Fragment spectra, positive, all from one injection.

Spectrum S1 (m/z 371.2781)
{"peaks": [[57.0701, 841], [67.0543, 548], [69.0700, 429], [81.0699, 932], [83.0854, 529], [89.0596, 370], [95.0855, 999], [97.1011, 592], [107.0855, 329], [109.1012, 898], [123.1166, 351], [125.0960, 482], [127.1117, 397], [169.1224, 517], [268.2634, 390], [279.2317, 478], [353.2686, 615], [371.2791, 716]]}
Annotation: Best ion formula, uncertain: C21H39O5+. RT 6.6 min.

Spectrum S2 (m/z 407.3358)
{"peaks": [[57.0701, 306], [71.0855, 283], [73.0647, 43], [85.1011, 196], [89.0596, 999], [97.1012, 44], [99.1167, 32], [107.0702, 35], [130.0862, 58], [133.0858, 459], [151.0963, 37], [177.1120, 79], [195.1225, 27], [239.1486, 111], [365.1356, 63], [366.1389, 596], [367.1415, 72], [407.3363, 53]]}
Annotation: Peaks explained: 239.1486 C10H23O6+, 85.1011 C6H13+, 71.0855 C5H11+, 57.0701 C4H9+. Tentatively CCCCCCC(C)CCCCOCCOCCOCCOCCOCCO or a related isomer (C22H46O6, [M+H]+). RT 6.7 min.
Chance of each structure for C22H46O6 [M+H]+: Laureth-5, CCCCCCCCCCCCOCCOCCOCCOCCOCCO, p=30%; CCCCCCCCC(C)CCOCCOCCOCCOCCOCCO, p=7%; CCCCCCC(C)CCCCOCCOCCOCCOCCOCCO, p=5%; CCC(C)CCCCCCCCOCCOCCOCCOCCOCCO, p=3%; something else, p=55%

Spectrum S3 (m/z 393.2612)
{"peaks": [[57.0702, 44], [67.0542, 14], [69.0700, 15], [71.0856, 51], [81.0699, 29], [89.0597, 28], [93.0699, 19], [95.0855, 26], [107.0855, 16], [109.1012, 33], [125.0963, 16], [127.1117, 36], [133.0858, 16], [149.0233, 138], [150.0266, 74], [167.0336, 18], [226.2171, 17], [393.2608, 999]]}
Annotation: Best ion formula, uncertain: C21H38NaO5+. RT 6.6 min.

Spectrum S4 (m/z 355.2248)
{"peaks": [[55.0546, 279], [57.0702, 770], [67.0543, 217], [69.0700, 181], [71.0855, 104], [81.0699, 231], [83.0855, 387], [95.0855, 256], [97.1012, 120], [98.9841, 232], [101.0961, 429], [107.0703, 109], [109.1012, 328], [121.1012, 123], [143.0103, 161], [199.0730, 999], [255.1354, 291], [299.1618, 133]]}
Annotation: Main product ions: 199.0730 C6H16O5P+, 57.0702 C4H9+. Ion C16H36O6P+, likely [M+H]+ of C16H35O6P; structure open. RT 6.6 min.
Chance of each structure for C16H35O6P [M+H]+: CCCCOCCOP(=O)(OCCCC)OCCOCCCC (in silico), p=21%; something else, p=79%

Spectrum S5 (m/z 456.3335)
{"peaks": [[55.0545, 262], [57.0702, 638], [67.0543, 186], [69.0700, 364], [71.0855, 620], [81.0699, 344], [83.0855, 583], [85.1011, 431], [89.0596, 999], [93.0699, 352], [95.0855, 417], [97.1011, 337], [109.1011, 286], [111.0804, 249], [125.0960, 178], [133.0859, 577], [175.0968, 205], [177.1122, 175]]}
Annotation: Fragments with one fitting formula: 133.0859 C6H13O3+, 89.0596 C4H9O2+, 83.0855 C6H11+, 71.0855 C5H11+, 57.0702 C4H9+. Possible markers: 133.0859 (polyethylene glycol unit), 89.0596 (polyethylene glycol unit). RT 6.8 min.

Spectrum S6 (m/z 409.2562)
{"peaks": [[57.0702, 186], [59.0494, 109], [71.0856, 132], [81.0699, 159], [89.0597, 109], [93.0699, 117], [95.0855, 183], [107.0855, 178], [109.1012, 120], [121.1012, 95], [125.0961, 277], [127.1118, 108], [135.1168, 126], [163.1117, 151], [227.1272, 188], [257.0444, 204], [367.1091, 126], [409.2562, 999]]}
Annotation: Ion C21H38NaO6+, likely [M+Na]+ of C21H38O6; structure open. This ion alone may not settle the call. RT 6.6 min.

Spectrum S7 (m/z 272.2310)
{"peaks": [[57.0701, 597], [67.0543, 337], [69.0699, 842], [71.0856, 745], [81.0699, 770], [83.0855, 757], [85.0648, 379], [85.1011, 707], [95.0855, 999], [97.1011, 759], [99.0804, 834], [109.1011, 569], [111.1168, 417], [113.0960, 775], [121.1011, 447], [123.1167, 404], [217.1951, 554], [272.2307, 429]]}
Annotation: Fragments with one fitting formula: 71.0856 C5H11+, 69.0699 C5H9+, 67.0543 C5H7+, 57.0701 C4H9+. RT 6.6 min.

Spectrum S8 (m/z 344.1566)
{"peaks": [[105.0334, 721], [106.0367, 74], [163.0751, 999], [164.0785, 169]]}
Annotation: Tentatively Di(propylene glycol) dibenzoate, CC(COCC(C)OC(=O)c1ccccc1)OC(=O)c1ccccc1 (C20H22O5, [M+H]+). The selected precursor is its M+1 isotope peak. RT 6.8 min.

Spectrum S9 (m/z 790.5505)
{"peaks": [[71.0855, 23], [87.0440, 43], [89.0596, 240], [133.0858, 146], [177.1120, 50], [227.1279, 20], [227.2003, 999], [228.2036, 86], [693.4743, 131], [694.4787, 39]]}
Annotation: Likely CCCCCCCCCCCC(=O)OCCOCCOCCOCCOCCOCCOCCOCCOCCOCCOCCOCCOCCO or a close isomer (C38H76O15, [M+NH4]+). Likely class: Fatty Acyls. RT 6.9 min.
Chance of each structure for C38H76O15 [M+NH4]+: CCCCCCCCCCCC(=O)OCCOCCOCCOCCOCCOCCOCCOCCOCCOCCOCCOCCOCCO, p=71%; something else, p=29%

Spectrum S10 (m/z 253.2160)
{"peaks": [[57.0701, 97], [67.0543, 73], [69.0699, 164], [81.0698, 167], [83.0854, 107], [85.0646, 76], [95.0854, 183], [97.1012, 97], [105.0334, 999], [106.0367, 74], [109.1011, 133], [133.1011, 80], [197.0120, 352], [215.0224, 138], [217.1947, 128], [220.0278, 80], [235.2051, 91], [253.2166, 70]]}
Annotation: Best ion formula, uncertain: C16H29O2+. RT 6.5 min.

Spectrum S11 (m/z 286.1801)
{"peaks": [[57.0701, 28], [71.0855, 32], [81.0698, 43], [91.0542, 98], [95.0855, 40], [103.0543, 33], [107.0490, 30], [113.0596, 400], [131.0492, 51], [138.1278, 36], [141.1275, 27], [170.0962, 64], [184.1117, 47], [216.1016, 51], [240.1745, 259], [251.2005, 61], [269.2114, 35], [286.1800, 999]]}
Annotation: Fragment formulas: 240.1745 C17H22N+, 113.0596 C6H9O2+, 91.0542 C7H7+. Tentatively 2-(2-pentylpyrrol-1-yl)-3-phenylpropanoic acid, CCCCCc1cccn1C(Cc1ccccc1)C(=O)O (C18H23NO2, [M+H]+). RT 6.6 min.
Chance of each structure for C18H23NO2 [M+H]+: 2-(2-pentylpyrrol-1-yl)-3-phenylpropanoic acid, CCCCCc1cccn1C(Cc1ccccc1)C(=O)O, p=65%; something else, p=35%

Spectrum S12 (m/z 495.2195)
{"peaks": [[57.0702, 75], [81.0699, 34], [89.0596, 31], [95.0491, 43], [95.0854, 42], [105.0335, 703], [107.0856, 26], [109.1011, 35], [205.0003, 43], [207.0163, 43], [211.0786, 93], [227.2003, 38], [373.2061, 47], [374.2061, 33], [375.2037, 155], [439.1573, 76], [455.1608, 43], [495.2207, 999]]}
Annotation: Losses from the precursor: C4H8 to 439.1573. Fragments with one fitting formula: 95.0854 C7H11+, 95.0491 C6H7O+, 57.0702 C4H9+. RT 6.6 min.

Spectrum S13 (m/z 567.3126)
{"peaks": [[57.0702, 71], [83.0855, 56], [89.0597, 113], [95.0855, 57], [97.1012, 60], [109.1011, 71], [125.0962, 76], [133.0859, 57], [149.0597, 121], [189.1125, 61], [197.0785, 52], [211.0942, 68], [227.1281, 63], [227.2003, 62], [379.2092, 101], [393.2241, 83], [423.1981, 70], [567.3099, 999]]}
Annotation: Candidate ion formulas, none certain: C28H48NaO10+ (score 0.19, explains 100%). Fragments with one fitting formula: 125.0962 C8H13O+, 109.1011 C8H13+, 97.1012 C7H13+, 89.0597 C4H9O2+, 57.0702 C4H9+. Possible markers: 89.0597 (polyethylene glycol unit). RT 6.8 min.

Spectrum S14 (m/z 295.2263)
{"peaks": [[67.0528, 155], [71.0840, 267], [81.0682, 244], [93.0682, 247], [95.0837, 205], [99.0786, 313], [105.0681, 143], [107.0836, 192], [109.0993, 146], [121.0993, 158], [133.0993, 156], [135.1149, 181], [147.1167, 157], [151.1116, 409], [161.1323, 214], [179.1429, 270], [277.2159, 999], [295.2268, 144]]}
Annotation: The ion is C18H31O3+. A better scan would help confirm this. RT 6.7 min.

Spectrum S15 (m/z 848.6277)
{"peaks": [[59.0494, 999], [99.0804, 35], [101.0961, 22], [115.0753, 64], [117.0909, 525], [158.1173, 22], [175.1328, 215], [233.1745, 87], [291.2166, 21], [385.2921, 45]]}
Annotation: Likely CC(O)COC(C)COC(C)COC(C)COC(C)COC(C)COC(C)COC(C)COC(C)COC(C)COC(C)COC(C)COC(C)COC(C)CO (C42H86O15, [M+NH4]+). RT 6.7 min.
Chance of each structure for C42H86O15 [M+NH4]+: CC(O)COC(C)COC(C)COC(C)COC(C)COC(C)COC(C)COC(C)COC(C)COC(C)COC(C)COC(C)COC(C)COC(C)CO, p=79%; something else, p=21%

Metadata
Source given for the study: built environment
Instrument: Q Exactive
Sample: surface location: stair_handrail; method: C18 positive ESI Q Exactive Plus; extract: 50% ethanol; material: metal surface swab; setting: teaching building
Project: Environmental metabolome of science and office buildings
